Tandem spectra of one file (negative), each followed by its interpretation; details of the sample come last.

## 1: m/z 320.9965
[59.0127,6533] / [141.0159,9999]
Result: Probably not a sample metabolite as such: salt cluster ion, C8H12O8Na2K-. Confidence 0.97. Eluted at 12.0 min. CE 30.

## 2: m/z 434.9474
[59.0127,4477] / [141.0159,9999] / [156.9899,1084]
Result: Probably not a sample metabolite as such: salt cluster ion, C8H15O12PNaK2-. Confidence 0.86. Eluted at 12.0 min. CE 30.

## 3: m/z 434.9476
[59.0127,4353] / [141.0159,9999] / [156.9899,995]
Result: Probably not a sample metabolite as such: salt cluster ion, C8H15O12PNaK2-. Confidence 0.86. Eluted at 12.0 min. CE 30.

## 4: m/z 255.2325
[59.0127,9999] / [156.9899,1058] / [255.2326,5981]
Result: Likely formula C16H32O2 ([M-H]-, ion C16H31O2-). Confidence 0.77. The spectrum may be mixed. Eluted at 12.0 min. CE 30.
Possible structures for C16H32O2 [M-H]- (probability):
- Tetradecyl acetate, CCCCCCCCCCCCCCOC(C)=O 26%
- tetradecan-2-yl acetate, CCCCCCCCCCCCC(C)OC(C)=O 5%
- tetradecan-5-yl acetate, CCCCCCCCCC(CCCC)OC(C)=O 3%
- not listed 66%
Peak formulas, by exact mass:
- 59.0127 C2H3O2-
- 255.2326 precursor

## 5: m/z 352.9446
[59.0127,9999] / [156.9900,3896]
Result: Probably not a sample metabolite as such: salt cluster ion, C6H12O10PK2-. Confidence 0.93. Eluted at 12.0 min. CE 30.

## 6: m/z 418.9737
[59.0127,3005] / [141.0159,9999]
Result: Probably not a sample metabolite as such: salt cluster ion, C10H15O10Na2K2-. Confidence 0.90. Eluted at 12.1 min. CE 30.

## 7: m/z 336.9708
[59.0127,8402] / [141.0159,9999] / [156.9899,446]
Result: Probably not a sample metabolite as such: salt cluster ion, C8H12O8NaK2-. Confidence 0.82. Eluted at 12.0 min. CE 30.

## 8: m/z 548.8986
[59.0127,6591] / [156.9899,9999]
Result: Probably not a sample metabolite as such: salt cluster ion, C6H8O14F6P2Na3-. Confidence 0.89. Eluted at 12.0 min. CE 30.

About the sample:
Organism or sample type: Mus musculus
Acquired on: Thermo Q Exactive HF-X Orbitrap
Material: Liver
Extract: acetonitrile/methanol/water 4/4/2
Method: HILIC negative mode
Treatment: fasting 18 h
Genotype: hepatic Pptc7 knockout
Sample: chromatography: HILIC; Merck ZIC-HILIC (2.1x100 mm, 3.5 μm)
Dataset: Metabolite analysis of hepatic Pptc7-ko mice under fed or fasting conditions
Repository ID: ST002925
